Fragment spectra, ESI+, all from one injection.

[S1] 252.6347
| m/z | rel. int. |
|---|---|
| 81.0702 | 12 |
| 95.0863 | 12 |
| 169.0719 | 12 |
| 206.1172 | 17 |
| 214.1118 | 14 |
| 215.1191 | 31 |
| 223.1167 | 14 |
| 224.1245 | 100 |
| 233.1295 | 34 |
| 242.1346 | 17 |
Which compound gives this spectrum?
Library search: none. No confident formula. It comes off at 257 s.

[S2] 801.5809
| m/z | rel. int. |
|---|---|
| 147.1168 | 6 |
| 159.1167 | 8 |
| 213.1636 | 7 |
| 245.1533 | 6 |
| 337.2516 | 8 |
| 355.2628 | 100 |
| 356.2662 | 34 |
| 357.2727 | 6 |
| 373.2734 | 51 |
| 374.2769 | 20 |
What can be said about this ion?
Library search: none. No confident formula. Low-mass fragments fit 159.1167 C12H15+, 147.1168 C11H15+. It comes off at 265 s.

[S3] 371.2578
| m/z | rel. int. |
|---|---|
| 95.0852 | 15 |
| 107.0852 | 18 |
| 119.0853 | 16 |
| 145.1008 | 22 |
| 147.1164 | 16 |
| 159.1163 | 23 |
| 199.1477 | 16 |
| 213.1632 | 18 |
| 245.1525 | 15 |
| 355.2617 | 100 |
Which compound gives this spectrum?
Main product ions: 213.1632 C16H21+, 159.1163 C12H15+, 145.1008 C11H13+. Composition C24H35O3+; not identified further. Class: Steroids and steroid derivatives. It comes off at 263 s.

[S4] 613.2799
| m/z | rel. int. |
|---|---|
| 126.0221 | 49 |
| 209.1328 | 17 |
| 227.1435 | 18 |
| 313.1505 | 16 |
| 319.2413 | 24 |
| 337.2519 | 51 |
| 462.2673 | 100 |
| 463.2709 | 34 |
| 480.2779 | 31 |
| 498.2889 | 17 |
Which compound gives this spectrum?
Fragment formulas: 498.2889 C23H48NO6S2+, 227.1435 C16H19O+, 126.0221 C2H8NO3S+. [M+NH4]+ of C26H45NO10S2; a weak lead is 3-Sulfocholyltaurine, CC(CCC(=O)NCCS(=O)(=O)O)C1CCC2C3C(O)CC4CC(OS(=O)(=O)O)CCC4(C)C3CC(O)C12C or something close to it. It comes off at 267 s.
Ranked candidates for C26H45NO10S2 [M+NH4]+: 28% 3-Sulfocholyltaurine, CC(CCC(=O)NCCS(=O)(=O)O)C1CCC2C3C(O)CC4CC(OS(=O)(=O)O)CCC4(C)C3CC(O)C12C; 14% CC(CCC(=O)NCCS(=O)(=O)O)C1CCC2C3C(OS(=O)(=O)O)CC4CC(O)CCC4(C)C3CC(O)C12C; 3% CC(CCC(=O)NCCS(=O)(=O)O)C1CCC2C3C(O)CC4CC(O)CCC4(C)C3CC(OS(=O)(=O)O)C12C (in silico); 55% none of these

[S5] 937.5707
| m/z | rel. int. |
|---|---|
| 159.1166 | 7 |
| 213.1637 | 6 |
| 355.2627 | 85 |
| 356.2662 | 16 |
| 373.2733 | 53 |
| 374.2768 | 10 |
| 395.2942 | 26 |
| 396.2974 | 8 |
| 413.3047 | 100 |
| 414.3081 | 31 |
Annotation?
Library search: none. No confident formula. Low-mass fragments fit 159.1166 C12H15+. It comes off at 264 s.

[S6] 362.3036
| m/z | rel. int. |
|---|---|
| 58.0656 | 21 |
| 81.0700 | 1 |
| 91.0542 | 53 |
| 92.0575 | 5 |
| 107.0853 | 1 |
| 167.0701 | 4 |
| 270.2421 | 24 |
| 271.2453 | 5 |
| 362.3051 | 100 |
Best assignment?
Fragment formulas: 270.2421 C16H32NO2+, 91.0542 C7H7+, 58.0656 C3H8N+. [M]+ of C23H40NO2; probably C[N+](C)(CCCCCCCCCCCCCC(=O)O)Cc1ccccc1 or a near isomer. It comes off at 264 s.
Ranked candidates for C23H40NO2 [M]+: 76% C[N+](C)(CCCCCCCCCCCCCC(=O)O)Cc1ccccc1; 24% none of these

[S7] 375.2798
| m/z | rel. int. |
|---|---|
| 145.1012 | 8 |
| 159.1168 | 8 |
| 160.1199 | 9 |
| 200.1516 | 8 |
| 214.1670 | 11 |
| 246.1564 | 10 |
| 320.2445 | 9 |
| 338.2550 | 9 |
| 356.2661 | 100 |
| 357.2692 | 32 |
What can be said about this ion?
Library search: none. No confident formula. Low-mass fragments fit 159.1168 C12H15+, 145.1012 C11H13+. It comes off at 262 s.

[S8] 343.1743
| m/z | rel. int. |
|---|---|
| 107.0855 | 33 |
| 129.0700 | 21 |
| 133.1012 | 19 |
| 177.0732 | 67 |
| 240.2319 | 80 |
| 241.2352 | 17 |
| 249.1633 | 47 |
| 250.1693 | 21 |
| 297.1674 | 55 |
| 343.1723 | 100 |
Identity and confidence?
Assigned ions: 297.1674 C20H25S+, 177.0732 C11H13S+. Best ion formula, uncertain: C21H27O2S+. It comes off at 259 s.

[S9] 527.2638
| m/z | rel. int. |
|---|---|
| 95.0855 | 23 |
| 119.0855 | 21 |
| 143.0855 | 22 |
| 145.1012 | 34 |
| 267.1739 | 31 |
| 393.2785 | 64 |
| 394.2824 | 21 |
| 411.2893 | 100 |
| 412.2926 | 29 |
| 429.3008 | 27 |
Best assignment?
Peaks explained: 429.3008 C27H41O4+, 267.1739 C19H23O+, 145.1012 C11H13+, 143.0855 C11H11+, 119.0855 C9H11+, 95.0855 C7H11+. C27H43O8S+; most likely C27H42O8S as [M+H]+. No structure assigned. It comes off at 254 s.

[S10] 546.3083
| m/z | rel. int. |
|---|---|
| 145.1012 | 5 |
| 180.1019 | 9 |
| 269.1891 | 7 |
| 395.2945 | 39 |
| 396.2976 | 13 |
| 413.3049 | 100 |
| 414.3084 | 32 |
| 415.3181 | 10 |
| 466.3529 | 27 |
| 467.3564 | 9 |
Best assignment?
Peaks explained: 466.3529 C27H48NO5+, 269.1891 C19H25O+, 180.1019 C10H14NO2+. Composition C27H48NO8S+; not identified further. It comes off at 265 s.

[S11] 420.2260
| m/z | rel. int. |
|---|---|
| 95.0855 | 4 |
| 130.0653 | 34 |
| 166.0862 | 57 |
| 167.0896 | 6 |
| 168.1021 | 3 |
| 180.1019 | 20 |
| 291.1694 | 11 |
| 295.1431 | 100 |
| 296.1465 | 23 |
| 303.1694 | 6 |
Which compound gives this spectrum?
Main product ions: 295.1431 C18H19N2O2+, 166.0862 C9H12NO2+. C25H30N3O3+; most likely C25H29N3O3 as [M+H]+. No structure assigned. It comes off at 256 s.

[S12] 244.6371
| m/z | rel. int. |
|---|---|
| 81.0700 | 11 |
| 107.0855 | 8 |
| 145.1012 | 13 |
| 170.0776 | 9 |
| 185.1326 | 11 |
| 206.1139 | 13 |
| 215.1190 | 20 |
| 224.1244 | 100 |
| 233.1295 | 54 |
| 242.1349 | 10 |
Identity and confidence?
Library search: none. No confident formula. It comes off at 261 s.

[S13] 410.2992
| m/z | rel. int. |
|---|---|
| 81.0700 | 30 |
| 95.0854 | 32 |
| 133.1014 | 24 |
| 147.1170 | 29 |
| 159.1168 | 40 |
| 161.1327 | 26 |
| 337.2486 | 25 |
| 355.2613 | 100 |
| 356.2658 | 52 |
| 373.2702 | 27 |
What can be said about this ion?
[M+H]+ of C24H40O5; probably Muricholic acid, CC(CCC(=O)O)C1CCC2C3C(O)C(O)C4CC(O)CCC4(C)C3CCC12C or a near isomer. What was isolated is the M+1 isotope of that ion. It comes off at 256 s.

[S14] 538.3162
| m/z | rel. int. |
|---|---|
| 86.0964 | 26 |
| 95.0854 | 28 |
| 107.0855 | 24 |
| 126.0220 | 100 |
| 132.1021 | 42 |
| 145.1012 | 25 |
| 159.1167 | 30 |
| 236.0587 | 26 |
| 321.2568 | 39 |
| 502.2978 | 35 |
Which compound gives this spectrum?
[M+H-2H2O]+ of C29H51NO8S; a weak lead is CC(CCC(O)C(C)C(=O)NCCS(=O)(=O)O)C1CCC2C3C(O)CC4CC(O)CCC4(C)C3CC(O)C12C or something close to it. This scan alone may not settle the call. It comes off at 255 s.

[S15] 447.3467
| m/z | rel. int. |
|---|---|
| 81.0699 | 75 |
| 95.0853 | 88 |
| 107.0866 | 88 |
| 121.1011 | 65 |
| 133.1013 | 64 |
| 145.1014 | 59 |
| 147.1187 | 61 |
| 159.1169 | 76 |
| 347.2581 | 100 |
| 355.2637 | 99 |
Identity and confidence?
Peaks explained: 347.2581 C22H35O3+, 95.0853 C7H11+. Best ion formula, uncertain: C28H47O4+. It comes off at 259 s.

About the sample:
Organism or sample type: Mus musculus
Acquired on: Q-Exactive
Preparation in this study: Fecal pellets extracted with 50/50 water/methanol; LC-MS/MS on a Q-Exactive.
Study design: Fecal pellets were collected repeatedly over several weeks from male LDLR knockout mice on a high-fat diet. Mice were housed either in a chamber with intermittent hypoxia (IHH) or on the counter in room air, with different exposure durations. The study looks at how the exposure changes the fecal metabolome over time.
Dose: 4 weeks
Cage: 9
Time: collection 5
Material: feces
Extract: 50/50 water/methanol
Medium: high-fat diet
Genotype: LDLR knockout
Setting: In chamber
Latitude and longitude as deposited: 32.84 N, 117.26 W
Treatment: intermittent hypoxia (IHH)
Study: Mouse Fecal Metabolites
Tags: Mouse, Fecal, Feces
